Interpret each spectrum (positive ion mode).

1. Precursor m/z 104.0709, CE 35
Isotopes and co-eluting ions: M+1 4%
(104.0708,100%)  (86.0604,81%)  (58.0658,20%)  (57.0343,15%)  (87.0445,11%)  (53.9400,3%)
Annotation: Mass differences fit NH3 to 87.0445, H2O to 86.0604, CH2O2 to 58.0658. Fragment formulas: 87.0445 C4H7O2+, 86.0604 C4H8NO+, 58.0658 C3H8N+, 57.0343 C3H5O+. Tentatively 3-aminoisobutanoic acid, CC(CN)C(=O)O or a related isomer (C4H9NO2, [M+H]+). Elutes at 1512 s.
Chance of each structure for C4H9NO2 [M+H]+: 3-aminoisobutanoic acid, CC(CN)C(=O)O, p=40%; something else, p=60%

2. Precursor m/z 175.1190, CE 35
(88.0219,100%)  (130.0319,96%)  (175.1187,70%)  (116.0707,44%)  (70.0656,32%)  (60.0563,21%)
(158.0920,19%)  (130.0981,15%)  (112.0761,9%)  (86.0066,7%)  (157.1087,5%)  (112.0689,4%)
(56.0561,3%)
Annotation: Fragments: 158.0920 C6H12N3O2+, 116.0707 C5H10NO2+, 70.0656 C4H8N+. [M+H]+ of C6H14N4O2; best candidate, uncertain: Arginine, NC(N)=NCCCC(N)C(=O)O. The spectrum may be mixed. Elutes at 1574 s.

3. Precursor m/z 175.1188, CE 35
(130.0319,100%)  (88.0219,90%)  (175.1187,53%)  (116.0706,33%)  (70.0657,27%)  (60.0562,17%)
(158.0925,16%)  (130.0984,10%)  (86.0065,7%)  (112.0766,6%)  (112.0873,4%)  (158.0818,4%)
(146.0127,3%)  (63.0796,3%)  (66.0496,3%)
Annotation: Fragment formulas: 158.0925 C6H12N3O2+, 116.0706 C5H10NO2+, 70.0657 C4H8N+. [M+H]+ of C6H14N4O2; best candidate, uncertain: Arginine, NC(N)=NCCCC(N)C(=O)O. Much of the strong signal is not assigned to this ion. The spectrum may be mixed. Elutes at 1529 s.

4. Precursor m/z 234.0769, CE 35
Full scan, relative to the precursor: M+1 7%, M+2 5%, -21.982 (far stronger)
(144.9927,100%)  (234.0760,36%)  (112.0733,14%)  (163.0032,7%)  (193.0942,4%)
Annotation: Assigned ions: 144.9927 C3H6NaO3S+, 112.0733 C4H11NNaO+. C7H17NNaO4S+; most likely C7H17NO4S as [M+Na]+. No structure assigned. Class: Organic sulfonic acids and derivatives. Elutes at 1528 s.
Chance of each structure for C7H17NO4S [M+Na]+: C[N+](C)(CCO)CCCS(=O)(=O)[O-], p=33%; something else, p=67%

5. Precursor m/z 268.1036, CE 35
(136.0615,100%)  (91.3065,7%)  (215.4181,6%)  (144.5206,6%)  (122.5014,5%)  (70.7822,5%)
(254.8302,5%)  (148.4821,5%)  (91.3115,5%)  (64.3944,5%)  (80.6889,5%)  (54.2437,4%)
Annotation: Mass differences fit C5H8O4 to 136.0615. Tentative composition C10H14N5O4+. A better scan would help confirm this. Elutes at 1522 s.
Chance of each structure for C10H13N5O4 [M+H]+: 2-(hydroxymethyl)-5-(2-imino-1H-purin-9-yl)oxolane-3,4-diol, N=c1nc2c(c[nH]1)ncn2C1OC(CO)C(O)C1O, p=8%; Adenosine, Nc1ncnc2c1ncn2C1OC(CO)C(O)C1O, p=5%; Nc1nncc2c1ncn2C1OC(CO)C(O)C1O, p=3%; something else, p=84%

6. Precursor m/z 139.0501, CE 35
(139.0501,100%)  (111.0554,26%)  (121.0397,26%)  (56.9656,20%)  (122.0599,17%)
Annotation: Mass differences fit H2O to 121.0397, CO to 111.0554. Fragments: 121.0397 C6H5N2O+, 111.0554 C5H7N2O+. C6H7N2O2+; most likely C6H6N2O2 as [M+H]+. No structure assigned. The spectrum may be mixed. Elutes at 1554 s.
Chance of each structure for C6H6N2O2 [M+H]+: 5,7-dihydro-1H-pyrrolo[3,2-c]oxazin-6-one, O=C1CC2=C(C=CON2)N1, p=11%; 2-amino-4-oxo-1H-pyridine-3-carbaldehyde, Nc1[nH]ccc(=O)c1C=O, p=7%; Urocanic acid, O=C(O)C=Cc1cnc[nH]1, p=7%; something else, p=75%

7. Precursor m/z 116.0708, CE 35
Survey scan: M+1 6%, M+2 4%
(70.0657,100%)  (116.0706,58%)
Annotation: Mass differences fit CH2O2 to 70.0657. Tentatively Proline, O=C(O)C1CCCN1 or a related isomer (C5H9NO2, [M+H]+). Class: Carboxylic acids and derivatives. Elutes at 1515 s.
Chance of each structure for C5H9NO2 [M+H]+: Proline, O=C(O)C1CCCN1, p=46%; something else, p=54%

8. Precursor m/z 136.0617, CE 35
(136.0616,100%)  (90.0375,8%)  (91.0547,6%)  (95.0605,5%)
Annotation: Tentative composition C5H6N5+. A better scan would help confirm this. The spectrum may be mixed. Elutes at 1509 s.

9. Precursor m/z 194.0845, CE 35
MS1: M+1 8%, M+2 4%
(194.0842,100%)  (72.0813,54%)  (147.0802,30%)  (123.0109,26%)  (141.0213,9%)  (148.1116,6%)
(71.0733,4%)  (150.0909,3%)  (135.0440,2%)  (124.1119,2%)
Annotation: Main product ions: 123.0109 C3H7O3S+, 72.0813 C4H10N+. Tentative composition C7H16NO3S+. Elutes at 1558 s.

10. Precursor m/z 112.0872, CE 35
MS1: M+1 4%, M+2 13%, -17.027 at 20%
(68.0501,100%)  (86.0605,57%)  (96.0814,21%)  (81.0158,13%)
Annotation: C5H10N3+; most likely C5H9N3 as [M+H]+. No structure assigned. Elutes at 1574 s.
Chance of each structure for C5H9N3 [M+H]+: Histamine, NCCc1c[nH]cn1, p=24%; something else, p=76%

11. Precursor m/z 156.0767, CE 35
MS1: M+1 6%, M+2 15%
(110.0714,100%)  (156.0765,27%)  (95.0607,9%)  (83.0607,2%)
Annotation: Mass differences fit CH2O2 to 110.0714. Fragment formulas: 110.0714 C5H8N3+, 95.0607 C5H7N2+. Tentatively histidine, NC(Cc1c[nH]cn1)C(=O)O or a related isomer (C6H9N3O2, [M+H]+). Class: Carboxylic acids and derivatives. Elutes at 1485 s.
Chance of each structure for C6H9N3O2 [M+H]+: histidine, NC(Cc1c[nH]cn1)C(=O)O, p=47%; something else, p=53%

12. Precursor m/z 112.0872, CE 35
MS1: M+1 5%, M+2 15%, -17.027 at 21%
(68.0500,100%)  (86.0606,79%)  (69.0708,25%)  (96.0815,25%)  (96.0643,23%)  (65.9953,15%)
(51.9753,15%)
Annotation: C5H10N3+; most likely C5H9N3 as [M+H]+. No structure assigned. Much of the strong signal is not assigned to this ion. Elutes at 1528 s.

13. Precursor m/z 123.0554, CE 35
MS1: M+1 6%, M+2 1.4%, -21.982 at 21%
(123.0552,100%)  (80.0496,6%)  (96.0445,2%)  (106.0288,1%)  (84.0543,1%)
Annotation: Mass differences fit NH3 to 106.0288, HCN to 96.0445, HNCO to 80.0496. Main product ions: 106.0288 C6H4NO+, 96.0445 C5H6NO+, 80.0496 C5H6N+. [M+H]+ of C6H6N2O; best candidate, uncertain: Nicotinamide, NC(=O)c1cccnc1. Class: Pyridines and derivatives. Elutes at 1515 s.
Chance of each structure for C6H6N2O [M+H]+: Nicotinamide, NC(=O)c1cccnc1, p=65%; something else, p=35%

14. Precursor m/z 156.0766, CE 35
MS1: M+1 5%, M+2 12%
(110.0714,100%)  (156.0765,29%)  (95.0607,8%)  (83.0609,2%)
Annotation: Mass differences fit CH2O2 to 110.0714. Fragments: 110.0714 C5H8N3+, 95.0607 C5H7N2+. Likely histidine, NC(Cc1c[nH]cn1)C(=O)O or a close isomer (C6H9N3O2, [M+H]+). Class: Carboxylic acids and derivatives. Elutes at 1554 s.
Chance of each structure for C6H9N3O2 [M+H]+: histidine, NC(Cc1c[nH]cn1)C(=O)O, p=45%; something else, p=55%

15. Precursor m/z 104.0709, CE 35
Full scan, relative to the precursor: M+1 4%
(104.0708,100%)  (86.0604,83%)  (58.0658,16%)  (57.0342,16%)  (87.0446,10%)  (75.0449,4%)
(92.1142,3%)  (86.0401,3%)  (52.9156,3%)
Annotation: Mass differences fit NH3 to 87.0446, H2O to 86.0604, CH2O2 to 58.0658. Fragments: 86.0604 C4H8NO+, 58.0658 C3H8N+. Tentatively 3-aminoisobutanoic acid, CC(CN)C(=O)O or a related isomer (C4H9NO2, [M+H]+). Elutes at 1558 s.
Chance of each structure for C4H9NO2 [M+H]+: 3-aminoisobutanoic acid, CC(CN)C(=O)O, p=40%; something else, p=60%

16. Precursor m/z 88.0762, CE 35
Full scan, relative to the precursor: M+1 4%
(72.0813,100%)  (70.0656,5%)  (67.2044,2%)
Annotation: Ion formula C4H10NO+; adduct and structure open. Elutes at 1571 s.

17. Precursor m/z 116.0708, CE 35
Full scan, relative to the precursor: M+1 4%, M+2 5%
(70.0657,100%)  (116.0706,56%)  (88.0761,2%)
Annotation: Mass differences fit CH2O2 to 70.0657. C5H10NO2+; most likely C5H9NO2 as [M+H]+. No structure assigned. Class: Carboxylic acids and derivatives. Elutes at 1561 s.
Chance of each structure for C5H9NO2 [M+H]+: Proline, O=C(O)C1CCCN1, p=27%; something else, p=73%

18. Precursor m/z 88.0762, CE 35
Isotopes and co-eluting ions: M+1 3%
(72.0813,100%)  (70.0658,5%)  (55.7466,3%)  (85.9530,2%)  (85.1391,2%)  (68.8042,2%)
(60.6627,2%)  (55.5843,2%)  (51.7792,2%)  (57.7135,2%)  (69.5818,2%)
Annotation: Tentative composition C4H10NO+. Elutes at 1522 s.

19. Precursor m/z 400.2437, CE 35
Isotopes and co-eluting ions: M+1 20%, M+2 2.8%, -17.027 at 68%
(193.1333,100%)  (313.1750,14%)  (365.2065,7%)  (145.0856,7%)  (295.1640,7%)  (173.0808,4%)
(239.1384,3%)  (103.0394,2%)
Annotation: Ranked ion formulas (unconfirmed): C19H34N3O6+ (score 0.62, explains 93%). Top candidate: [M+H]+ of C19H33N3O6. Assuming C19H34N3O6+: assigned ions: 365.2065 C19H29N2O5+, 313.1750 C15H25N2O5+, 295.1640 C15H23N2O4+, 193.1333 C11H17N2O+, 145.0856 C7H13O3+. Elutes at 1561 s.

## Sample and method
Species: Saccharomyces cerevisiae
Instrument: Thermo Q Exactive Orbitrap
Extract: 80% methanol
Medium: yeast Synthetic Complete Medium
Material: yeast cells
Genotype: wild type
Study: A pathogenic role for histone H3 copper reductase activity in a yeast model of Friedreich’s Ataxia
